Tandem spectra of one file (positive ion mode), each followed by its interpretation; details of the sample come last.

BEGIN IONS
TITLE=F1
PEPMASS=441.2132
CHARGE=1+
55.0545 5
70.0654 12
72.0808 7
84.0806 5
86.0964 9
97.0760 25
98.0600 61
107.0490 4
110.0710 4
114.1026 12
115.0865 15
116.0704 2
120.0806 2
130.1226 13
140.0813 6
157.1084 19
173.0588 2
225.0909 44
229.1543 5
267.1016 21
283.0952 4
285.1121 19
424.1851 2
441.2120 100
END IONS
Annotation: C23H29N4O5+; most likely C23H28N4O5 as [M+H]+. No structure assigned. Observed at 3.1 min.
Chance of each structure for C23H28N4O5 [M+H]+: N=C(N)NCCCCNC(=O)C1c2cc(CCC(=O)O)ccc2OC1c1ccc(O)cc1 (in silico) (0.13) | N=C(N)NCCCCNC(=O)C1C(c2ccc(O)cc2)C(C(=O)O)C1c1ccc(O)cc1 (in silico) (0.03) | other (0.84)
Annotated peaks: 55.0545 C4H7+ | 70.0654 C4H8N+ | 72.0808 C4H10N+ | 84.0806 C5H10N+ | 86.0964 C5H12N+ | 97.0760 C5H9N2+ | 98.0600 C5H8NO+ | 107.0490 C7H7O+ | 110.0710 C5H8N3+ | 114.1026 C5H12N3+ | 115.0865 C5H11N2O+ | 130.1226 C7H16NO+ | 140.0813 C6H10N3O+ | 157.1084 C6H13N4O+ | 225.0909 C15H13O2+ | 229.1543 C11H21N2O3+ | 267.1016 C17H15O3+ loss of C6H14N4O2 | 285.1121 C17H17O4+ loss of C6H12N4O | 441.2120 C23H29N4O5+ precursor

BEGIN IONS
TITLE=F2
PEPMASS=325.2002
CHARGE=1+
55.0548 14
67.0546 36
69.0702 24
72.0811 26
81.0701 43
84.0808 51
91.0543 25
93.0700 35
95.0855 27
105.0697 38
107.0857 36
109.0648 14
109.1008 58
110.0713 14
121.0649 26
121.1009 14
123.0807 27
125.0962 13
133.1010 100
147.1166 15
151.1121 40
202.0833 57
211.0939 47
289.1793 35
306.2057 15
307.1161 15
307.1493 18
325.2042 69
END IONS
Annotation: Losses from the precursor: 2 H2O to 289.1793. By mass alone: 151.1121 C10H15O+, 147.1166 C11H15+, 133.1010 C10H13+, 125.0962 C8H13O+, 123.0807 C8H11O+, 121.1009 C9H13+, 121.0649 C8H9O+, 110.0713 C5H8N3+, 109.1008 C8H13+, 109.0648 C7H9O+, 107.0857 C8H11+, 105.0697 C8H9+, 95.0855 C7H11+, 93.0700 C7H9+, 91.0543 C7H7+, 84.0808 C5H10N+, 81.0701 C6H9+, 72.0811 C4H10N+, 69.0702 C5H9+, 67.0546 C5H7+, 55.0548 C4H7+. Commonly read as 91.0543 (benzyl or tropylium), 84.0808 (lysine or pipecolate immonium), though other structures fit. Observed at 3.1 min.

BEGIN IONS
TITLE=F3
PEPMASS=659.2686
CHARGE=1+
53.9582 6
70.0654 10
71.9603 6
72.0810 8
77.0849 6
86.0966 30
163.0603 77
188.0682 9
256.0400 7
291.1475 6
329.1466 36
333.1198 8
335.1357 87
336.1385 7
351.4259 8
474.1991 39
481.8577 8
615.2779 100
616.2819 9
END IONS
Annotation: Best ion formula, uncertain: C33H40N4NaO9+. Class: Tetrapyrroles and derivatives. Observed at 3.1 min.
Annotated peaks: 70.0654 C4H8N+ | 72.0810 C4H10N+ | 86.0966 C5H12N+ | 163.0603 C6H11O5+ | 188.0682 C9H11NNaO2+ | 291.1475 C17H20N2NaO+ | 474.1991 C25H29N3NaO5+ loss of C8H11NO4 | 615.2779 C32H40N4NaO7+ loss of CO2

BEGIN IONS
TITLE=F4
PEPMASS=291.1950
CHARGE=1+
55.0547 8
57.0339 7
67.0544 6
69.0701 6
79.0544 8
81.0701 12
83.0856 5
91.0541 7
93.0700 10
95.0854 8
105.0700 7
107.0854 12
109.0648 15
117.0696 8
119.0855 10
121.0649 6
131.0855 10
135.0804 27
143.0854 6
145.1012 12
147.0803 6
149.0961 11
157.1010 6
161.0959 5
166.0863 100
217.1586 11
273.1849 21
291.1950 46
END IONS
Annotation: Composition C18H27O3+; not identified further. Observed at 3.0 min.
Annotated peaks: 55.0547 C4H7+ | 57.0339 C3H5O+ | 67.0544 C5H7+ | 69.0701 C5H9+ | 79.0544 C6H7+ | 81.0701 C6H9+ | 83.0856 C6H11+ | 91.0541 C7H7+ | 93.0700 C7H9+ loss of C11H18O3 | 95.0854 C7H11+ loss of C11H16O3 | 105.0700 C8H9+ loss of C10H18O3 | 107.0854 C8H11+ loss of C10H16O3 | 109.0648 C7H9O+ loss of C11H18O2 | 117.0696 C9H9+ loss of C9H18O3 | 119.0855 C9H11+ loss of C9H16O3 | 121.0649 C8H9O+ loss of C10H18O2 | 131.0855 C10H11+ loss of C8H16O3 | 135.0804 C9H11O+ loss of C9H16O2 | 143.0854 C11H11+ loss of C7H16O3 | 145.1012 C11H13+ loss of C7H14O3 | 147.0803 C10H11O+ loss of C8H16O2 | 149.0961 C10H13O+ loss of C8H14O2 | 157.1010 C12H13+ loss of C6H14O3 | 161.0959 C11H13O+ loss of C7H14O2 | 217.1586 C15H21O+ loss of C3H6O2 | 273.1849 C18H25O2+ loss of H2O | 291.1950 C18H27O3+ precursor

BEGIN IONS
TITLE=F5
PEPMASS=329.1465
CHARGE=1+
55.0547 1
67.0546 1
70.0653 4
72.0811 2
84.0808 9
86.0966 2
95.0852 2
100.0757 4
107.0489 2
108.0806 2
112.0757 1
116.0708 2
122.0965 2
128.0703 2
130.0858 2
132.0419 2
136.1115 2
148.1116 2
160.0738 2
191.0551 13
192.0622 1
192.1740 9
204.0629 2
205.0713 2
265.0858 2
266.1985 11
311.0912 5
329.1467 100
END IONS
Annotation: Best ion formula, uncertain: C16H22N2NaO4+. Another ion of the same compound would help confirm this. Observed at 3.1 min.
Annotated peaks: 55.0547 C4H7+ | 67.0546 C5H7+ | 70.0653 C4H8N+ | 72.0811 C4H10N+ | 84.0808 C5H10N+ | 86.0966 C5H12N+ | 95.0852 C7H11+ | 100.0757 C5H10NO+ | 107.0489 C7H7O+ | 108.0806 C7H10N+ | 112.0757 C6H10NO+ | 116.0708 C5H10NO2+ | 122.0965 C8H12N+ | 128.0703 C6H10NO2+ | 130.0858 C6H12NO2+ loss of C10H10NNaO2 | 132.0419 C6H7NNaO+ loss of C10H15NO3 | 136.1115 C9H14N+ loss of C7H8NNaO4 | 148.1116 C10H14N+ loss of C6H8NNaO4 | 160.0738 C8H11NNaO+ loss of C8H11NO3 | 191.0551 C8H10NNaO3+• | 192.0622 C8H11NNaO3+ loss of C8H11NO | 192.1740 C13H22N+ loss of C3NNaO4 | 204.0629 C9H11NNaO3+ loss of C7H11NO | 205.0713 C9H12NNaO3+• | 329.1467 C16H22N2NaO4+ precursor

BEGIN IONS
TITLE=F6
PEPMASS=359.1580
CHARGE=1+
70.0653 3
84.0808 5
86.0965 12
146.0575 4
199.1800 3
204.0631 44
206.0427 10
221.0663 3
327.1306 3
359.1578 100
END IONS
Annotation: Best ion formula, uncertain: C17H24N2NaO5+. Observed at 3.2 min.
Annotated peaks: 70.0653 C4H8N+ | 84.0808 C5H10N+ | 86.0965 C5H12N+ | 146.0575 C7H9NNaO+ | 204.0631 C9H11NNaO3+ loss of C8H13NO2 | 206.0427 C8H9NNaO4+ loss of C9H15NO | 327.1306 C16H20N2NaO4+ loss of CH4O | 359.1578 C17H24N2NaO5+ precursor

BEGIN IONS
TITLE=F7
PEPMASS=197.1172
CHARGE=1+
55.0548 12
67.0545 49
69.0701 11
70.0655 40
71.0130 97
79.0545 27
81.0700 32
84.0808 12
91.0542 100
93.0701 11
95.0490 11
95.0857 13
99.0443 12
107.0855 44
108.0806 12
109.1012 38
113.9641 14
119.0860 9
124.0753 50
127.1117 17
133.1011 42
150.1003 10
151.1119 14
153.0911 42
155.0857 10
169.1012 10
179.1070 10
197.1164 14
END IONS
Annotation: Losses from the precursor: H2O to 179.1070, CH2O2 to 151.1119, CH2O2 + H2O to 133.1011. By mass alone: 151.1119 C10H15O+, 133.1011 C10H13+, 127.1117 C8H15O+, 119.0860 C9H11+, 109.1012 C8H13+, 107.0855 C8H11+, 99.0443 C5H7O2+, 95.0857 C7H11+, 95.0490 C6H7O+, 93.0701 C7H9+, 91.0542 C7H7+, 81.0700 C6H9+, 79.0545 C6H7+, 71.0130 C3H3O2+, 69.0701 C5H9+, 67.0545 C5H7+, 55.0548 C4H7+. Commonly read as 91.0542 (benzyl or tropylium), though other structures fit. Observed at 3.1 min.

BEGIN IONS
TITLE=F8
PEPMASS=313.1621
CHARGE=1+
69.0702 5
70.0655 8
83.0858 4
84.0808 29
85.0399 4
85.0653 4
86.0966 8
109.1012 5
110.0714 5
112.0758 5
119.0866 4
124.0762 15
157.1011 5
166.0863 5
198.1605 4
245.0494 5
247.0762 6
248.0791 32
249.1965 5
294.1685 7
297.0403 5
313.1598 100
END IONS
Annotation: By mass alone: 157.1011 C12H13+, 124.0762 C7H10NO+, 112.0758 C6H10NO+, 110.0714 C5H8N3+, 109.1012 C8H13+, 86.0966 C5H12N+, 85.0653 C5H9O+, 85.0399 C3H5N2O+, 84.0808 C5H10N+, 83.0858 C6H11+, 70.0655 C4H8N+, 69.0702 C5H9+. Commonly read as 110.0714 (histidine immonium), 86.0966 (leucine or isoleucine immonium), 84.0808 (lysine or pipecolate immonium), though other structures fit. Observed at 3.2 min.

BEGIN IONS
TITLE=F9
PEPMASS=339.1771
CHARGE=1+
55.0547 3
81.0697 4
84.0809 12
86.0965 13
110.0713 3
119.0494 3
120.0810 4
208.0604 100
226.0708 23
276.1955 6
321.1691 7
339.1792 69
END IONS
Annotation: By mass alone: 86.0965 C5H12N+, 84.0809 C5H10N+. Observed at 3.1 min.

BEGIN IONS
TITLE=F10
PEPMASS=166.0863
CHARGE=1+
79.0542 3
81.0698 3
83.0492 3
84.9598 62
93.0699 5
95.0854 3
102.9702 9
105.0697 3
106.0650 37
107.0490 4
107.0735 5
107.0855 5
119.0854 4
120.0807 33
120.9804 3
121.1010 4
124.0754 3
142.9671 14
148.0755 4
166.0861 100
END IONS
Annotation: C9H12NO2+; most likely C9H11NO2 as [M+H]+. No structure assigned. Observed at 3.0 min.

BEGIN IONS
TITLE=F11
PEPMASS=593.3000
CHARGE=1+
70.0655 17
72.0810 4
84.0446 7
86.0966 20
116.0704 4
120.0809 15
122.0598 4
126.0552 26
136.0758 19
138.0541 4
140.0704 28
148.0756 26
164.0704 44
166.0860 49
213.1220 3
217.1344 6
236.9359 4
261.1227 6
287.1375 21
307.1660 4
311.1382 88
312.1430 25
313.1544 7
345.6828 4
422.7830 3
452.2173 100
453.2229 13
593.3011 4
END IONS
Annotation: C32H41N4O7+; most likely C32H40N4O7 as [M+H]+. No structure assigned. Class: Tetrapyrroles and derivatives. Observed at 3.2 min.
Annotated peaks: 70.0655 C4H8N+ | 72.0810 C4H10N+ | 84.0446 C4H6NO+ | 86.0966 C5H12N+ | 116.0704 C5H10NO2+ | 120.0809 C8H10N+ | 122.0598 C7H8NO+ | 126.0552 C6H8NO2+ | 136.0758 C8H10NO+ | 138.0541 C7H8NO2+ | 140.0704 C7H10NO2+ | 148.0756 C9H10NO+ | 164.0704 C9H10NO2+ | 166.0860 C9H12NO2+ | 217.1344 C13H17N2O+ | 261.1227 C14H17N2O3+ | 287.1375 C13H21NO6+• | 311.1382 C18H19N2O3+ | 313.1544 C18H21N2O3+ | 452.2173 C25H30N3O5+ loss of C7H11NO2 | 593.3011 C32H41N4O7+ precursor

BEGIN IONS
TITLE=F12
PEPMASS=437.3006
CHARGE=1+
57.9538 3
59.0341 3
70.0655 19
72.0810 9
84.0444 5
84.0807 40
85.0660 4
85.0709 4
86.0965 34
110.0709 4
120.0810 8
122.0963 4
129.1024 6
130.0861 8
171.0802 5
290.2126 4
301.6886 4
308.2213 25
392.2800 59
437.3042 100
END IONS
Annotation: Losses from the precursor: CH3NO to 392.2800. Ranked ion formulas (unconfirmed): C24H41N2O5+ (81% of fragment height). If C24H41N2O5+: fragment formulas: 392.2800 C23H38NO4+, 308.2213 C18H30NO3+, 290.2126 C18H28NO2+, 171.0802 C12H11O+, 130.0861 C6H12NO2+, 129.1024 C6H13N2O+, 122.0963 C8H12N+, 120.0810 C8H10N+, 86.0965 C5H12N+, 84.0807 C5H10N+, 84.0444 C4H6NO+, 72.0810 C4H10N+, 70.0655 C4H8N+. Observed at 3.2 min.

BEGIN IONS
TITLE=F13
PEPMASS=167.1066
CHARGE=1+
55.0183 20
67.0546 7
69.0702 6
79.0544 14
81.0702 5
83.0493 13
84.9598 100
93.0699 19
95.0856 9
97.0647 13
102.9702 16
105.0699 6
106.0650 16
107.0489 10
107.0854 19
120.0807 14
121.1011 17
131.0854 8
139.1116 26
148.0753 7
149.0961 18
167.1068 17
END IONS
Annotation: Losses from the precursor: H2O to 149.0961, CO to 139.1116, CH2O2 to 121.1011, C2H4O2 to 107.0854. By mass alone: 149.0961 C10H13O+, 139.1116 C9H15O+, 121.1011 C9H13+, 120.0807 C8H10N+, 107.0854 C8H11+, 106.0650 C7H8N+, 105.0699 C8H9+, 97.0647 C6H9O+, 95.0856 C7H11+, 93.0699 C7H9+, 83.0493 C5H7O+, 79.0544 C6H7+, 69.0702 C5H9+, 67.0546 C5H7+, 55.0183 C3H3O+. Observed at 3.1 min.

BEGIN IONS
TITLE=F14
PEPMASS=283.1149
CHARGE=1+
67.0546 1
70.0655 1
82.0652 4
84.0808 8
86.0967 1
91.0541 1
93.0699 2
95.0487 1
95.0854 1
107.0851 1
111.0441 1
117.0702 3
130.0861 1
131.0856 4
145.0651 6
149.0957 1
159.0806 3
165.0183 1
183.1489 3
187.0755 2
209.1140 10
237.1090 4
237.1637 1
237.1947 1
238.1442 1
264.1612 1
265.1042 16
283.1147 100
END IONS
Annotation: Losses from the precursor: H2O to 265.1042, CH2O2 to 237.1090, C2H2O3 to 209.1140. By mass alone: 131.0856 C10H11+, 130.0861 C6H12NO2+, 117.0702 C9H9+, 111.0441 C6H7O2+, 107.0851 C8H11+, 95.0854 C7H11+, 93.0699 C7H9+, 91.0541 C7H7+, 86.0967 C5H12N+, 84.0808 C5H10N+, 82.0652 C5H8N+, 70.0655 C4H8N+, 67.0546 C5H7+. Commonly read as 84.0808 (lysine or pipecolate immonium), though other structures fit. Observed at 3.1 min.

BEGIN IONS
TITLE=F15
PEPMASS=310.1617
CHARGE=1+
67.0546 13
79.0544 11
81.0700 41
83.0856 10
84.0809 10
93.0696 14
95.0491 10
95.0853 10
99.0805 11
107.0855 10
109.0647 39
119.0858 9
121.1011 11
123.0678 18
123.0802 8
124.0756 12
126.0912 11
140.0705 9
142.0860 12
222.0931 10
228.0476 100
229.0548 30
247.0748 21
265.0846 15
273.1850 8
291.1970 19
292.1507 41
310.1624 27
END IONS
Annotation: C14H25NNaO5+; most likely C14H25NO5 as [M+Na]+. No structure assigned. Another ion of the same compound would help confirm this. Observed at 3.1 min.
Annotated peaks: 67.0546 C5H7+ | 79.0544 C6H7+ | 81.0700 C6H9+ | 83.0856 C6H11+ | 84.0809 C5H10N+ | 93.0696 C7H9+ | 95.0491 C6H7O+ | 95.0853 C7H11+ | 99.0805 C6H11O+ | 107.0855 C8H11+ | 109.0647 C7H9O+ | 119.0858 C9H11+ loss of C5H14NNaO5 | 121.1011 C9H13+ loss of C5H12NNaO5 | 123.0678 C7H9NO+• | 123.0802 C8H11O+ loss of C6H14NNaO4 | 124.0756 C7H10NO+ loss of C7H15NaO4 | 126.0912 C7H12NO+ loss of C7H13NaO4 | 140.0705 C7H10NO2+ loss of C7H15NaO3 | 142.0860 C7H12NO2+ loss of C7H13NaO3 | 292.1507 C14H23NNaO4+ loss of H2O | 310.1624 C14H25NNaO5+ precursor

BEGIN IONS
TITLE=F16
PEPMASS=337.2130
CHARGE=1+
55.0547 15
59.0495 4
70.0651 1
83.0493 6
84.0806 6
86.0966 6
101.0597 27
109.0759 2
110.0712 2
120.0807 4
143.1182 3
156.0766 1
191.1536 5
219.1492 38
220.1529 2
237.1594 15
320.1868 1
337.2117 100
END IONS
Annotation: Best ion formula, uncertain: C18H29N2O4+. A better scan would help confirm this. Observed at 3.0 min.
Annotated peaks: 55.0547 C4H7+ | 59.0495 C3H7O+ | 83.0493 C5H7O+ | 84.0806 C5H10N+ | 86.0966 C5H12N+ | 101.0597 C5H9O2+ | 109.0759 C6H9N2+ | 120.0807 C8H10N+ | 143.1182 C7H15N2O+ loss of C11H14O3 | 191.1536 C12H19N2+ loss of C6H10O4 | 219.1492 C13H19N2O+ loss of C5H10O3 | 237.1594 C13H21N2O2+ loss of C5H8O2 | 337.2117 C18H29N2O4+ precursor

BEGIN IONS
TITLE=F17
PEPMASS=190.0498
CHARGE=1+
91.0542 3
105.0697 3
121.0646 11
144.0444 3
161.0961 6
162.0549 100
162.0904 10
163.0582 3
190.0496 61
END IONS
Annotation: Tentatively Kynurenic acid, O=C(O)c1cc(=O)c2ccccc2[nH]1 or a related isomer (C10H7NO3, [M+H]+). Class: Quinolines and derivatives. Observed at 3.1 min.
Chance of each structure for C10H7NO3 [M+H]+: Kynurenic acid, O=C(O)c1cc(=O)c2ccccc2[nH]1 (0.32) | 8-hydroxy-2-quinolinecarboxylic acid, O=C(O)c1ccc2cccc(O)c2n1 (0.07) | other (0.61)
Annotated peaks: 162.0549 C9H8NO2+ loss of CO | 190.0496 C10H8NO3+ precursor

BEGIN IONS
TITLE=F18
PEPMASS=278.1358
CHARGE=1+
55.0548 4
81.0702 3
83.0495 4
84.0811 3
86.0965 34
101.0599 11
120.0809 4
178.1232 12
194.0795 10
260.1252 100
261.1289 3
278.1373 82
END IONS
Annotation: C13H21NNaO4+; most likely C13H21NO4 as [M+Na]+. No structure assigned. Observed at 3.2 min.
Annotated peaks: 83.0495 C5H7O+ loss of C8H14NNaO3 | 86.0965 C5H12N+ loss of C8H9NaO4 | 101.0599 C5H9O2+ loss of C8H12NNaO2 | 178.1232 C11H16NO+ loss of C2H5NaO3 | 194.0795 C8H13NNaO3+ loss of C5H8O | 260.1252 C13H19NNaO3+ loss of H2O | 278.1373 C13H21NNaO4+ precursor

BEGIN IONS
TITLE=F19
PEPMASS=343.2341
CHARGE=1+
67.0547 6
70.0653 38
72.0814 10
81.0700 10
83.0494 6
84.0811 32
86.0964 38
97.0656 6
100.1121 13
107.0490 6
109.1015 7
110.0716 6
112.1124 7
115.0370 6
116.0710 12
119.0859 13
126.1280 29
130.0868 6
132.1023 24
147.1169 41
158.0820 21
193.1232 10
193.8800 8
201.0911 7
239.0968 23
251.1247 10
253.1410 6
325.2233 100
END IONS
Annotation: Best ion formula, uncertain: C16H31N4O4+. Observed at 3.1 min.
Chance of each structure for C16H30N4O4 [M+H]+: prolylvalyllysine, CC(C)C(NC(=O)C1CCCN1)C(=O)NC(CCCCN)C(=O)O (0.04) | CC=C(NC(=O)C(N)CC(C)C)C(=O)NC(CCCCN)C(=O)O (in silico) (0.04) | CC=C(NC(=O)C(N)C(C)CC)C(=O)NC(CCCCN)C(=O)O (in silico) (0.03) | other (0.89)
Annotated peaks: 67.0547 C5H7+ | 70.0653 C4H8N+ | 72.0814 C4H10N+ | 81.0700 C6H9+ | 83.0494 C5H7O+ | 84.0811 C5H10N+ | 86.0964 C5H12N+ | 97.0656 C6H9O+ | 100.1121 C6H14N+ | 107.0490 C7H7O+ | 109.1015 C8H13+ | 110.0716 C5H8N3+ | 112.1124 C7H14N+ | 116.0710 C5H10NO2+ | 119.0859 C9H11+ | 126.1280 C8H16N+ | 130.0868 C6H12NO2+ | 132.1023 C6H14NO2+ | 147.1169 C11H15+ loss of C5H16N4O4 | 158.0820 C7H12NO3+ loss of C9H19N3O | 193.1232 C12H17O2+ loss of C4H14N4O2 | 325.2233 C16H29N4O3+ loss of H2O

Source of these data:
Organism: Mus musculus
Mass spectrometer: Q Exactive
This injection: treatment: BBS (control); method: C18 reverse phase, positive mode, Q Exactive; material: stool; time: pre sleep deprivation; extract: methanol-water (1:1); latitude and longitude as deposited: 42.06 N, 87.67 W; strain: C57BL/6N; sleep: ad libitum
Data set: ONR Primary - Stool
Repository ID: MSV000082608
